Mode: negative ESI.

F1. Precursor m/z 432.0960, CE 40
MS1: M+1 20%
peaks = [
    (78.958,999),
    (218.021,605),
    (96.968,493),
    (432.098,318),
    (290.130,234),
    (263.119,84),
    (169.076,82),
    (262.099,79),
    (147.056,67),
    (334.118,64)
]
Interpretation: Tentative formulas, best first: C19H19N3O7P- (92% of fragment height). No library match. RT = 330 s

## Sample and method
Sample origin: Edwardsiella tarda
Instrument: Agilent 6470A
Treatment: control (no arginine)
Strain: ATCC 15947
Medium: M9 minimal medium
Time: 5 h
Material: Bacterial cells
Run details: sample source: Wild-type
Data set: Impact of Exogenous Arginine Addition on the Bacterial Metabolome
